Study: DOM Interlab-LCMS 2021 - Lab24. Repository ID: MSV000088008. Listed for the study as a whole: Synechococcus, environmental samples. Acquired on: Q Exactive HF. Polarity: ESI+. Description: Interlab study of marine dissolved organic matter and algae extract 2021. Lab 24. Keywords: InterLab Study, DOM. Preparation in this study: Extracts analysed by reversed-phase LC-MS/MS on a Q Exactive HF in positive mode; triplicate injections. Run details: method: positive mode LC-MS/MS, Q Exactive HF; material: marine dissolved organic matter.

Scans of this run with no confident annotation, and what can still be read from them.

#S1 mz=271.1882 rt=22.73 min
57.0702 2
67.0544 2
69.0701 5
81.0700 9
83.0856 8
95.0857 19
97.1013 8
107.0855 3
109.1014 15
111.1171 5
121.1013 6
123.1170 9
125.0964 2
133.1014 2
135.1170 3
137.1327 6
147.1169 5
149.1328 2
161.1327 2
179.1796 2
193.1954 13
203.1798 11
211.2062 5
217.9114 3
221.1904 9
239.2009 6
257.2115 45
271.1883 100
Fragments with one fitting formula: 69.0701 C5H9+. No formula scored well. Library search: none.

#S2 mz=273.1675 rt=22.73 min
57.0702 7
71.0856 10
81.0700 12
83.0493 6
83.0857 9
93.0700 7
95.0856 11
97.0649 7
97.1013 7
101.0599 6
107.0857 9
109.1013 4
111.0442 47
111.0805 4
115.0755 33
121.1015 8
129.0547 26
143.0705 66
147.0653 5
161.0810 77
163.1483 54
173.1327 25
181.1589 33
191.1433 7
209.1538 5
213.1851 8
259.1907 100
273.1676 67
Fragments with one fitting formula: 173.1327 C13H17+, 163.1483 C12H19+, 121.1015 C9H13+, 107.0857 C8H11+, 97.1013 C7H13+, 95.0856 C7H11+, 93.0700 C7H9+, 83.0857 C6H11+, 81.0700 C6H9+, 71.0856 C5H11+, 57.0702 C4H9+. No formula scored well. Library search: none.

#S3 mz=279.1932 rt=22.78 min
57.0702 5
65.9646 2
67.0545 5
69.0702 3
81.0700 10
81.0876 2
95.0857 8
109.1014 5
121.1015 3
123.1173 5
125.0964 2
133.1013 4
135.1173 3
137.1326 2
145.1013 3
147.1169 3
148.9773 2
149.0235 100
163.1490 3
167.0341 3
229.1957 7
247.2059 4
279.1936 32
The ion is C15H28NaO3+. Another ion of the same compound would help confirm this.

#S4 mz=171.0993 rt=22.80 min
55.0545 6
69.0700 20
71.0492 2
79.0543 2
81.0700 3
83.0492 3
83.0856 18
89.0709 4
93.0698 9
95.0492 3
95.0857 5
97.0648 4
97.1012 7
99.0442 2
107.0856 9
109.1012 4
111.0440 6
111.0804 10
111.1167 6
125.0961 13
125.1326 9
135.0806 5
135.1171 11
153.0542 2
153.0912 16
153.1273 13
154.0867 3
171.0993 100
Fragments with one fitting formula: 111.0440 C6H7O2+, 99.0442 C5H7O2+, 97.0648 C6H9O+, 95.0492 C6H7O+. No formula scored well. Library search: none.

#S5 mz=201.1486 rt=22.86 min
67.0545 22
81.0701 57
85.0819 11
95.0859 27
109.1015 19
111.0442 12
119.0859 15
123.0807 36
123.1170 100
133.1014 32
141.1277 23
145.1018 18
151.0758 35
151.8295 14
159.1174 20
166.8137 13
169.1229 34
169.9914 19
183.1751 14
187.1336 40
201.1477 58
Ion C11H21O3+, likely [M+H]+ of C11H20O3; structure open. Confidence 0.83.
Assigned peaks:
  67.0545: C5H7+
  81.0701: C6H9+
  95.0859: C7H11+
  109.1015: C8H13+ (loss of C3H8O3)
  119.0859: C9H11+ (loss of C2H10O3)
  123.0807: C8H11O+ (loss of C3H10O2)
  123.1170: C9H15+ (loss of C2H6O3)
  133.1014: C10H13+ (loss of CH8O3)
  141.1277: C9H17O+ (loss of C2H4O2)
  169.1229: C10H17O2+ (loss of CH4O)
  187.1336: C10H19O3+ (loss of CH2)
  201.1477: precursor

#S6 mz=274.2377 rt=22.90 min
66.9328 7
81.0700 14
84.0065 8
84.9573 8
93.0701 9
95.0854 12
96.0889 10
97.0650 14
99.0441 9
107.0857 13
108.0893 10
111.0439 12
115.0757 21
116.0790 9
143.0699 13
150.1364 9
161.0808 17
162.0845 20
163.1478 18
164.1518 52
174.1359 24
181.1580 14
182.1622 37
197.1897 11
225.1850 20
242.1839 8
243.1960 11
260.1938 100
The ion is C15H32NO3+. This scan alone may not settle the call. Much of the strong signal is not assigned to this ion.

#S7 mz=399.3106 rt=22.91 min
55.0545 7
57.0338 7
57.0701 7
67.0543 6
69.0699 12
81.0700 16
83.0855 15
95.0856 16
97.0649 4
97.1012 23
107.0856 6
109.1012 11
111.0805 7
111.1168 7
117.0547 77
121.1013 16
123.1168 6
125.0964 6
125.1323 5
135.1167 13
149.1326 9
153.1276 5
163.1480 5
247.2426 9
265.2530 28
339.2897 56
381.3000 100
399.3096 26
Tentative composition C23H43O5+.
Assigned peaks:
  55.0545: C4H7+
  57.0338: C3H5O+
  57.0701: C4H9+
  67.0543: C5H7+
  69.0699: C5H9+
  81.0700: C6H9+
  83.0855: C6H11+
  95.0856: C7H11+
  97.0649: C6H9O+
  97.1012: C7H13+
  107.0856: C8H11+
  109.1012: C8H13+
  111.0805: C7H11O+
  111.1168: C8H15+
  117.0547: C5H9O3+
  121.1013: C9H13+
  123.1168: C9H15+
  125.0964: C8H13O+
  125.1323: C9H17+
  135.1167: C10H15+
  149.1326: C11H17+
  153.1276: C10H17O+
  163.1480: C12H19+
  247.2426: C18H31+
  265.2530: C18H33O+
  339.2897: C21H39O3+ (loss of C2H4O2)
  381.3000: C23H41O4+ (loss of H2O)
  399.3096: precursor

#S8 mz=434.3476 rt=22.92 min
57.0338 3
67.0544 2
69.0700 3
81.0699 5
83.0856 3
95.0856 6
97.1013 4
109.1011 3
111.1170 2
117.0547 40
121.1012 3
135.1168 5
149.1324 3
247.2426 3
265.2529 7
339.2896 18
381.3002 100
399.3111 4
Tentative composition C23H48NO6+.
Assigned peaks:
  81.0699: C6H9+
  95.0856: C7H11+
  117.0547: C5H9O3+
  135.1168: C10H15+
  339.2896: C21H39O3+ (loss of C2H9NO3)
  381.3002: C23H41O4+ (loss of 2 H2O + NH3)
  399.3111: C23H43O5+ (loss of H2O + NH3)
